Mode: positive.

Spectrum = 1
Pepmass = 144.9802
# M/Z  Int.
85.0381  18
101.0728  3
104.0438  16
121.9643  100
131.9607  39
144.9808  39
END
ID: Likely inorganic or metal-containing ion. This scan alone may not settle the call. Confidence 0.66. Observed at 9.7 min.

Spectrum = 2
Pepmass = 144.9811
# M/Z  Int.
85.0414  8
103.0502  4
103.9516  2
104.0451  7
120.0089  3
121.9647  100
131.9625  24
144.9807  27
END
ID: Ion formula probably C2H7ClO3P+. This scan alone may not settle the call. Some main peaks are unassigned, so the spectrum may be mixed. Observed at 9.8 min.

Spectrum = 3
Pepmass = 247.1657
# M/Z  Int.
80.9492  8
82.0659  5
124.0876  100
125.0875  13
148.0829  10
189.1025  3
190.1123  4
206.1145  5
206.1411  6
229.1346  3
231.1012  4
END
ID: Ion formula probably C12H19N6+. This scan alone may not settle the call. Confidence 0.89. Observed at 9.8 min.
Peak assignments: 82.0659 C5H8N+ | 124.0876 C6H10N3+

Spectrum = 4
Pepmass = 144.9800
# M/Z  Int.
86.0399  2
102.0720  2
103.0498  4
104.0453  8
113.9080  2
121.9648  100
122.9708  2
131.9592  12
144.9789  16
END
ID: Likely inorganic or metal-containing ion. Confidence 0.80. Observed at 9.8 min.

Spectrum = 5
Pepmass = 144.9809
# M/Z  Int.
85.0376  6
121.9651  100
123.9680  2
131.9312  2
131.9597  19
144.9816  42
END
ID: Ion formula probably C2H7ClO3P+. This scan alone may not settle the call. Some main peaks are unassigned, so the spectrum may be mixed. Observed at 9.8 min.

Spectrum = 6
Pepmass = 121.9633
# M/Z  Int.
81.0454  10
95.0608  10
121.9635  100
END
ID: Likely inorganic or metal-containing ion. This scan alone may not settle the call. Confidence 0.57. Observed at 9.8 min.

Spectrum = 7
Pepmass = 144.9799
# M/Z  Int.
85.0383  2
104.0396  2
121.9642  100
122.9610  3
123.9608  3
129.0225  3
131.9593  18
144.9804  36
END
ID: Likely inorganic or metal-containing ion. Confidence 0.80. Observed at 9.8 min.

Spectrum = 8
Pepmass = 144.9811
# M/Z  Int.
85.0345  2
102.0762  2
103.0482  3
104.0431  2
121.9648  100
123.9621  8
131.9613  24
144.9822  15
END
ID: Likely inorganic or metal-containing ion. Confidence 0.80. Observed at 9.8 min.

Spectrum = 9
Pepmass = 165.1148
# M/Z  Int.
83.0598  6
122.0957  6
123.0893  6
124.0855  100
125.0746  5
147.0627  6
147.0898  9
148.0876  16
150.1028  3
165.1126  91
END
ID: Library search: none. No formula scored well. Mass differences fit NH3 to 148.0876. Low-mass fragments fit 122.0957 C8H12N+, 83.0598 C4H7N2+. Observed at 9.8 min.

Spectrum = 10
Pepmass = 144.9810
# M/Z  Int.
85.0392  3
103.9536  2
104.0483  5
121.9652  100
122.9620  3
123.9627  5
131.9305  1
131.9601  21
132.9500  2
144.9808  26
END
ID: Likely inorganic or metal-containing ion. Confidence 0.80. Observed at 9.8 min.

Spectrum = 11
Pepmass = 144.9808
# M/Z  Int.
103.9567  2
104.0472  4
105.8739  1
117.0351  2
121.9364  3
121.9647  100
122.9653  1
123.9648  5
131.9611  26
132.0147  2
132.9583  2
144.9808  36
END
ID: Likely inorganic or metal-containing ion. Confidence 0.80. Observed at 9.9 min.

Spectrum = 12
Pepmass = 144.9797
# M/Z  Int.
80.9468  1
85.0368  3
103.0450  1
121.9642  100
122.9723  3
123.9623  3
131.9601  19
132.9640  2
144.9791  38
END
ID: Likely inorganic or metal-containing ion. Confidence 0.80. Observed at 9.9 min.

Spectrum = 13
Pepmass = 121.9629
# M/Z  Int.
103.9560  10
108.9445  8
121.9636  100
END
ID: Likely inorganic or metal-containing ion. This scan alone may not settle the call. Confidence 0.73. Observed at 9.9 min.

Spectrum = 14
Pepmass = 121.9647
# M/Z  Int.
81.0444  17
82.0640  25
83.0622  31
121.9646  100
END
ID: Likely inorganic or metal-containing ion. This scan alone may not settle the call. Confidence 0.70. Observed at 9.9 min.

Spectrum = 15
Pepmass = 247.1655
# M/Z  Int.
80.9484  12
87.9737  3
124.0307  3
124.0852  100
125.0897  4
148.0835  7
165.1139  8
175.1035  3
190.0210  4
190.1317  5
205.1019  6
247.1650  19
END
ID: Ion formula probably C12H19N6+. This scan alone may not settle the call. Some main peaks are unassigned, so the spectrum may be mixed. Observed at 10.0 min.

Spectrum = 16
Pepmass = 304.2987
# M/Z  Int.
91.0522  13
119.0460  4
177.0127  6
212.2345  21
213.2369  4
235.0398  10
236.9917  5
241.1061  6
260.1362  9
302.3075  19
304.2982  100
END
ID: Ion formula probably C21H38N+. Observed at 10.1 min.

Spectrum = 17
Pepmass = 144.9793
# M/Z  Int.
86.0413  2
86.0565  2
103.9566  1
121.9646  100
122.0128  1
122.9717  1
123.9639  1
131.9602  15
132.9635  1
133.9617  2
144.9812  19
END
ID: Likely inorganic or metal-containing ion. Confidence 0.80. Observed at 10.1 min.

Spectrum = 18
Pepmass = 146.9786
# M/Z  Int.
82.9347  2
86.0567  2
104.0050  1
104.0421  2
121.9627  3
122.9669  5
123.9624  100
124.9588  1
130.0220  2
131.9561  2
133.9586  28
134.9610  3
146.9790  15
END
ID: Likely inorganic or metal-containing ion. Confidence 0.80. Observed at 10.1 min.

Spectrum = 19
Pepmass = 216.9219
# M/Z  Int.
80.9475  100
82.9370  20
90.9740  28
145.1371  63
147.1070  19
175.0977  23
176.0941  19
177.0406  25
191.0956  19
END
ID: Reads as salt cluster ion (C2O2ClF3Na3+). This scan alone may not settle the call. Confidence 0.95. Observed at 10.1 min.

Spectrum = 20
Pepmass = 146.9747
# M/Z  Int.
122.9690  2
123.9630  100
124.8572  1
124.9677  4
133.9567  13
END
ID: Likely inorganic or metal-containing ion. Confidence 0.80. Observed at 10.1 min.

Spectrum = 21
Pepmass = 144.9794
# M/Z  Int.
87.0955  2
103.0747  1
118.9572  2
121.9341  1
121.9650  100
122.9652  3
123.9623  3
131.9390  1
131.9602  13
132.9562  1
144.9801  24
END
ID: Likely inorganic or metal-containing ion. Confidence 0.80. Observed at 10.2 min.

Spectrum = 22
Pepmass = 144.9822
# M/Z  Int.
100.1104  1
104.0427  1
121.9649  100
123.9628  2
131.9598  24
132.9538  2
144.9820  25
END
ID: Likely inorganic or metal-containing ion. Confidence 0.80. Observed at 10.2 min.

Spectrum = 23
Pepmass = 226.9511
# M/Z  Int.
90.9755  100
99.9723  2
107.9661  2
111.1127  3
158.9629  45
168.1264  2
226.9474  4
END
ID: Reads as salt cluster ion (C3HO4F3Na3+). Confidence 0.97. Observed at 10.2 min.

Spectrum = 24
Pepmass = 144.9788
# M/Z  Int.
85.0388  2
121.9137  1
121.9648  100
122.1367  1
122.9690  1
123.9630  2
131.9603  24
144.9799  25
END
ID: Likely inorganic or metal-containing ion. Confidence 0.80. Observed at 10.2 min.

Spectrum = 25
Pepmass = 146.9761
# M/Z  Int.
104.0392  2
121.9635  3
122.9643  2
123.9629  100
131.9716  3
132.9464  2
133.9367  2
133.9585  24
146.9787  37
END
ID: Likely inorganic or metal-containing ion. Confidence 0.80. Observed at 10.2 min.

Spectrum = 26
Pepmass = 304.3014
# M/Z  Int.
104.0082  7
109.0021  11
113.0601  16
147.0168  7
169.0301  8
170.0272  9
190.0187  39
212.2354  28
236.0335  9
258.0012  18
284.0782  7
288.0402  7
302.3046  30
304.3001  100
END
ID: Ion formula C21H38N+; adduct and structure open. This scan alone may not settle the call. Observed at 10.3 min.

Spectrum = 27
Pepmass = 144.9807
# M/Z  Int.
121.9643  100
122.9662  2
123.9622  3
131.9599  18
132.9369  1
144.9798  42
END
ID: Likely inorganic or metal-containing ion. Confidence 0.80. Observed at 10.3 min.

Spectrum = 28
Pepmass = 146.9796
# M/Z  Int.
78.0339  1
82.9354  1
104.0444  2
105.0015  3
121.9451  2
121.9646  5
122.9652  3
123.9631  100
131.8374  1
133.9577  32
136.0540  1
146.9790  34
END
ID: Likely inorganic or metal-containing ion. Confidence 0.80. Observed at 10.4 min.

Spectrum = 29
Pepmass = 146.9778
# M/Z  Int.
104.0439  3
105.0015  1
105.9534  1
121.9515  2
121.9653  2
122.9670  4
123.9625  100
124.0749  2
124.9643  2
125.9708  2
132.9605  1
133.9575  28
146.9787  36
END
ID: Likely inorganic or metal-containing ion. Confidence 0.80. Observed at 10.4 min.

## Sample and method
Species: Homo sapiens
Instrument: maXis impact HD
Preparation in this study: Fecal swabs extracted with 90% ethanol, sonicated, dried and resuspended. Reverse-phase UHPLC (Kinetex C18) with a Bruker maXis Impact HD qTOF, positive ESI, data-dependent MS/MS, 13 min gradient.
Extract: 90% ethanol-water
Material: stool (fecal swab)
Method: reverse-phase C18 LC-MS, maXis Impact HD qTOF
Project: American Gut Phase 1 - Metabolomics
